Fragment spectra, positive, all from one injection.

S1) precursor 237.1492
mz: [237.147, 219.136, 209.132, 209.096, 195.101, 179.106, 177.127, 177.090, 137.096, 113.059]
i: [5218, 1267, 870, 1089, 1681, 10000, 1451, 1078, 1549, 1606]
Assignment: C14H21O3+; most likely C14H20O3 as [M+H]+. No structure assigned. Estimated probability 0.70. Retention 6.5 min.
Chance of each structure for C14H20O3 [M+H]+: CC(=O)C=C(C)C12OOC(C=C1C)CC2(C)C (0.37); CC(=O)C=C(C)C12OC1(C)C1OC1CC2(C)C (0.06); other (0.57)
Peak formulas, by exact mass: 237.147 = precursor; 219.136 = C14H19O2+; 195.101 = C11H15O3+; 179.106 = C11H15O2+; 177.127 = C12H17O+; 177.090 = C11H13O2+; 137.096 = C9H13O+; 113.059 = C6H9O2+

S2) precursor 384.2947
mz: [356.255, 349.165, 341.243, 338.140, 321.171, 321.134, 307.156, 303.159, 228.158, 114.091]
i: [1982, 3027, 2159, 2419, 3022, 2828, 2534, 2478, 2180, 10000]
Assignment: Tentative composition C18H42NO7+. This spectrum alone may not be enough to confirm it. Retention 5.6 min.

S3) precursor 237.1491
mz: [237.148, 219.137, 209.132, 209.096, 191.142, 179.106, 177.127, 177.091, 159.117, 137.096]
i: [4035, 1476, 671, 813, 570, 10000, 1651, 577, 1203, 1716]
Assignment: C14H21O3+; most likely C14H20O3 as [M+H]+. No structure assigned. Estimated probability 0.73. Retention 6.2 min.
Chance of each structure for C14H20O3 [M+H]+: CC(=O)C=C(C)C12OOC(C=C1C)CC2(C)C (0.37); CC(=O)C=C(C)C12OC1(C)C1OC1CC2(C)C (0.06); other (0.57)
Peak formulas, by exact mass: 237.148 = precursor; 219.137 = C14H19O2+; 191.142 = C13H19O+; 179.106 = C11H15O2+; 177.127 = C12H17O+; 177.091 = C11H13O2+; 159.117 = C12H15+; 137.096 = C9H13O+

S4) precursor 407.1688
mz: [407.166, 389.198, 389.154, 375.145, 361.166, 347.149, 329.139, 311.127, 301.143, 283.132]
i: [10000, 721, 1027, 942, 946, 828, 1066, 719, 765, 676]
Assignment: Composition C21H27O8+; not identified further. Retention 6.1 min.

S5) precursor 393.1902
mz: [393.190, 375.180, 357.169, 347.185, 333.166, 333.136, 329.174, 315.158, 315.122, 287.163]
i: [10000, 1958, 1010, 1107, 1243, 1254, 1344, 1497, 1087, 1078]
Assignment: C21H29O7+; most likely C21H28O7 as [M+H]+. No structure assigned. Estimated probability 0.76. Retention 6.4 min.
Peak formulas, by exact mass: 393.190 = precursor; 357.169 = C21H25O5+; 347.185 = C20H27O5+; 329.174 = C20H25O4+; 315.158 = C19H23O4+; 315.122 = C18H19O5+; 287.163 = C18H23O3+

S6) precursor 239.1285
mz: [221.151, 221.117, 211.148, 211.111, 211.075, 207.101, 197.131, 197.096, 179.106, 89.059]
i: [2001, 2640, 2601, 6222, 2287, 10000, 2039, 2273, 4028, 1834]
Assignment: C13H19O4+; most likely C13H18O4 as [M+H]+. No structure assigned. Estimated probability 0.90. Retention 6.6 min.
Peak formulas, by exact mass: 221.117 = C13H17O3+; 207.101 = C12H15O3+; 179.106 = C11H15O2+; 89.059 = C4H9O2+

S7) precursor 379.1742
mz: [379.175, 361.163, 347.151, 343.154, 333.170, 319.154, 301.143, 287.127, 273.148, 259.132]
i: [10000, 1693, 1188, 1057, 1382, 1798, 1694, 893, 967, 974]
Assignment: C20H27O7+; most likely C20H26O7 as [M+H]+. No structure assigned. Estimated probability 0.94. Retention 6.4 min.
Peak formulas, by exact mass: 379.175 = precursor; 361.163 = C20H25O6+; 287.127 = C17H19O4+; 273.148 = C17H21O3+; 259.132 = C16H19O3+

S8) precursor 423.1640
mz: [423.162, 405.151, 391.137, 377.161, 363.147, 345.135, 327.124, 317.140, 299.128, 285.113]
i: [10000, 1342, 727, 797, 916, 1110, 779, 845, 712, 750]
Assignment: C21H27O9+; most likely C21H26O9 as [M+H]+. No structure assigned. Retention 5.4 min.

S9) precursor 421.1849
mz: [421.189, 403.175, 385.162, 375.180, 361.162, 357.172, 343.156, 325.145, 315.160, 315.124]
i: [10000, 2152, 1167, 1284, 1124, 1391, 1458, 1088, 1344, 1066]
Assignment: Neutral losses: 2 H2O to 385.162. Retention 5.7 min.

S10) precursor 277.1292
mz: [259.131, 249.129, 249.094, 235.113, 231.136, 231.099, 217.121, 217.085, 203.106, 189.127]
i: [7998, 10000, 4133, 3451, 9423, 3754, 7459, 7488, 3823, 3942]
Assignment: Unassigned. Retention 6.1 min.

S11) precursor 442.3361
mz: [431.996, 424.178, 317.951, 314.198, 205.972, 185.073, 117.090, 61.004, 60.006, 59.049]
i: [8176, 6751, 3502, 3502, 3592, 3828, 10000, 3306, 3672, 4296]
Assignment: Tentatively PPG (7), CC(O)COC(C)COC(C)COC(C)COC(C)COC(C)COC(C)CO or a related isomer (C21H44O8, [M+NH4]+). Retention 6.3 min.

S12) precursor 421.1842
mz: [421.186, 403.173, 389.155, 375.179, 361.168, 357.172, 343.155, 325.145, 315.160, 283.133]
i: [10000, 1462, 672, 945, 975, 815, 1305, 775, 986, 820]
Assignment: Composition C22H29O8+; not identified further. This scan alone may not settle the call. Retention 6.3 min.

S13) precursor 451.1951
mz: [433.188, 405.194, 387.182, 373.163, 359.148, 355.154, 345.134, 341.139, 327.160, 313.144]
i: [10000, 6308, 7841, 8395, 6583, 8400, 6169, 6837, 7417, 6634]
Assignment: Tentative composition C23H31O9+. This scan alone may not settle the call. Retention 6.0 min.

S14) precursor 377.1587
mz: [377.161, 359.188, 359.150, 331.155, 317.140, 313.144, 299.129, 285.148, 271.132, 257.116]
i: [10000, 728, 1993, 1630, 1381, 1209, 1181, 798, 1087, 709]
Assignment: Not annotated. Retention 5.4 min.

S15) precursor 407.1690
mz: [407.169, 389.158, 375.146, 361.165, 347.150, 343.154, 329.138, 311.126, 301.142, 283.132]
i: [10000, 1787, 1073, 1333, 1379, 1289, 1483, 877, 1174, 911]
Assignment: C21H27O8+; most likely C21H26O8 as [M+H]+. No structure assigned. Estimated probability 0.83. Retention 5.5 min.
Peak formulas, by exact mass: 407.169 = precursor; 389.158 = C21H25O7+; 343.154 = C20H23O5+; 329.138 = C19H21O5+; 311.126 = C19H19O4+; 301.142 = C18H21O4+; 283.132 = C18H19O3+

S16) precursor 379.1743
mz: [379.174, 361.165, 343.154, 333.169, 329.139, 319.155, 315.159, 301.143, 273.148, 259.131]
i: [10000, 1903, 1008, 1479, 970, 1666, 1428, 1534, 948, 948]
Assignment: C20H27O7+; most likely C20H26O7 as [M+H]+. No structure assigned. Estimated probability 0.94. Retention 6.3 min.
Peak formulas, by exact mass: 379.174 = precursor; 333.169 = C19H25O5+; 315.159 = C19H23O4+; 301.143 = C18H21O4+; 273.148 = C17H21O3+; 259.131 = C16H19O3+

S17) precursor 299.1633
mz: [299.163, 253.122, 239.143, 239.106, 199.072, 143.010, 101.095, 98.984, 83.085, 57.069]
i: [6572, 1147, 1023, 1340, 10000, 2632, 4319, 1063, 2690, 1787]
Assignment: Tentative composition C19H23O3+. May be an in-source fragment. Retention 5.9 min.

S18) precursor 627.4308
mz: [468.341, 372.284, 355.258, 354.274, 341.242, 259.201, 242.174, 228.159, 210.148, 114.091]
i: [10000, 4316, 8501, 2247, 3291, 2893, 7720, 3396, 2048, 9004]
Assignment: Tentatively COC(=O)CCCCCNC(=O)CCCCCNC(=O)CCCCCNC(=O)CCCCCNC(=O)CCCCC(=O)OC (C32H58N4O8, [M+H]+). Estimated probability 0.55. Retention 5.9 min.
Chance of each structure for C32H58N4O8 [M+H]+: COC(=O)CCCCCNC(=O)CCCCCNC(=O)CCCCCNC(=O)CCCCCNC(=O)CCCCC(=O)OC (0.55); other (0.45)
Peak formulas, by exact mass: 468.341 = C25H46N3O5+; 372.284 = C19H38N3O4+; 355.258 = C19H35N2O4+; 354.274 = C19H36N3O3+; 341.242 = C18H33N2O4+; 259.201 = C13H27N2O3+; 242.174 = C13H24NO3+; 228.159 = C12H22NO3+; 210.148 = C12H20NO2+; 114.091 = C6H12NO+

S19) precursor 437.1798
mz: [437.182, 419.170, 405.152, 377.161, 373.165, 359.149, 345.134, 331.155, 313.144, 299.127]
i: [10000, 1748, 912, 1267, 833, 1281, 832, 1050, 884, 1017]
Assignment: Neutral losses: CH4O to 405.152. Formula candidates: C23H25N4O5+ 0.15. Retention 5.8 min.

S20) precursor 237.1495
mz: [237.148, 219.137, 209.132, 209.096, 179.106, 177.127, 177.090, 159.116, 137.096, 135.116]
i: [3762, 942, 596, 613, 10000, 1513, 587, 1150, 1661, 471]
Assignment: Low-mass fragments fit 159.116 C12H15+, 137.096 C9H13O+. Retention 6.2 min.

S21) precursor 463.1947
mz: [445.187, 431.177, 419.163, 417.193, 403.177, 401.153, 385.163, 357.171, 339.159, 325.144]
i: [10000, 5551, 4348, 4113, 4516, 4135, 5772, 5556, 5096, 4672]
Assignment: Composition C24H31O9+; not identified further. This scan alone may not settle the call. Retention 5.7 min.

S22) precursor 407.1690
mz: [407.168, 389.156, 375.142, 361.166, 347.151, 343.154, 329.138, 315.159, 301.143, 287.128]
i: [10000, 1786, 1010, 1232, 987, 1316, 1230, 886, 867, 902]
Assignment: C21H27O8+; most likely C21H26O8 as [M+H]+. No structure assigned. Retention 5.7 min.

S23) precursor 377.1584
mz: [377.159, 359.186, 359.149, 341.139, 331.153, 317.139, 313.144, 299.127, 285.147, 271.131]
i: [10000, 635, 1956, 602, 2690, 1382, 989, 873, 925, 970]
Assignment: C20H25O7+; most likely C20H24O7 as [M+H]+. No structure assigned. Estimated probability 0.81. Retention 5.7 min.
Peak formulas, by exact mass: 377.159 = precursor; 359.149 = C20H23O6+; 331.153 = C19H23O5+; 299.127 = C18H19O4+; 285.147 = C18H21O3+; 271.131 = C17H19O3+

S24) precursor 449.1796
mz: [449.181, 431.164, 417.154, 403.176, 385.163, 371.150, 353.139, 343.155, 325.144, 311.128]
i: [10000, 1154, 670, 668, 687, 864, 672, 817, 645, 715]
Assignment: Tentative composition C23H29O9+. This scan alone may not settle the call. Retention 5.7 min.

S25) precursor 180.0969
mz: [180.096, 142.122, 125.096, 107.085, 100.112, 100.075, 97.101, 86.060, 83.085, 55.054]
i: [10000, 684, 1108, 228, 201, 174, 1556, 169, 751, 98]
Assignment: Low-mass fragments fit 107.085 C8H11+. Retention 5.8 min.

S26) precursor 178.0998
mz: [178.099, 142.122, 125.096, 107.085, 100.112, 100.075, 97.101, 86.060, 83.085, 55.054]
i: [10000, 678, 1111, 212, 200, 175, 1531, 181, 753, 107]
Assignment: Tentatively 8-chlorooctanamide, NC(=O)CCCCCCCCl (C8H16ClNO, [M+H]+). Estimated probability 0.64. Retention 5.8 min.
Chance of each structure for C8H16ClNO [M+H]+: 8-chlorooctanamide, NC(=O)CCCCCCCCl (0.64); other (0.36)
Peak formulas, by exact mass: 178.099 = precursor; 142.122 = C8H16NO+; 100.112 = C6H14N+; 100.075 = C5H10NO+; 97.101 = C7H13+; 86.060 = C4H8NO+; 83.085 = C6H11+; 55.054 = C4H7+

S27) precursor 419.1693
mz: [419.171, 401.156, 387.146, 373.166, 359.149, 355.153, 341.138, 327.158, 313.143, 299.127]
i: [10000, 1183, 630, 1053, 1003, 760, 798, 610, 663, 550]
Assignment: Neutral losses: CH2O2 + H2O to 355.153. Retention 5.4 min.

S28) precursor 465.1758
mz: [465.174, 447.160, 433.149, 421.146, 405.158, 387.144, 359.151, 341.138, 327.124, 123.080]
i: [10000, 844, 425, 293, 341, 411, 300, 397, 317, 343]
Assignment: Tentative composition C23H29O10+. This scan alone may not settle the call. Retention 5.4 min.

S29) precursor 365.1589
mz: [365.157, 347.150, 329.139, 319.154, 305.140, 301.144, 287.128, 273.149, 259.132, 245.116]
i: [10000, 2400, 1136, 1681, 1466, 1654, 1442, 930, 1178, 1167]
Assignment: C19H25O7+; most likely C19H24O7 as [M+H]+. No structure assigned. Retention 5.4 min.

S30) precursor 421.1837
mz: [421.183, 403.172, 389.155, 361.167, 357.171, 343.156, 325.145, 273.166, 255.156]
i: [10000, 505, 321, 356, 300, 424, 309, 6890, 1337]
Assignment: Composition C22H29O8+; not identified further. This scan alone may not settle the call. Retention 6.4 min.

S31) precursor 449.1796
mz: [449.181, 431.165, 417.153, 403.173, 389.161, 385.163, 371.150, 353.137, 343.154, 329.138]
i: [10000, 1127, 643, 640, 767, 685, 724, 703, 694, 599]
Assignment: Tentative composition C23H29O9+. Estimated probability 0.77. Retention 5.7 min.
Peak formulas, by exact mass: 449.181 = precursor; 417.153 = C22H25O8+; 403.173 = C22H27O7+; 385.163 = C22H25O6+; 353.137 = C21H21O5+; 343.154 = C20H23O5+; 329.138 = C19H21O5+

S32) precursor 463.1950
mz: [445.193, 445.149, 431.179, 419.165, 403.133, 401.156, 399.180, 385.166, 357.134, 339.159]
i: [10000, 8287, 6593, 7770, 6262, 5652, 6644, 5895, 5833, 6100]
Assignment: Tentative composition C24H31O9+. Retention 5.5 min.

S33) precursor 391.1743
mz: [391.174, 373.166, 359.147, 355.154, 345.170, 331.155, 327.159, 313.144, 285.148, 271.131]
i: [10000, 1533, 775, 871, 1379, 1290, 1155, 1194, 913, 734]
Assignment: C21H27O7+; most likely C21H26O7 as [M+H]+. No structure assigned. Retention 5.7 min.

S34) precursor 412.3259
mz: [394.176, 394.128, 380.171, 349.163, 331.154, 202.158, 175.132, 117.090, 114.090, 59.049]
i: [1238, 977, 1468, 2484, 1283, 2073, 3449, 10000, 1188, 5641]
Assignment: Tentative composition C20H46NO7+. Estimated probability 0.59. Retention 5.6 min.
Peak formulas, by exact mass: 202.158 = C14H20N+; 175.132 = C9H19O3+; 117.090 = C6H13O2+; 59.049 = C3H7O+

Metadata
Source given for the study: environmental samples
Instrument: Q Exactive
Setting: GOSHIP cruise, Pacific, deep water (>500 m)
Material: deep seawater dissolved organic matter
Project: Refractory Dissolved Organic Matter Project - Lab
Tags: dissolved organic matter
Accession: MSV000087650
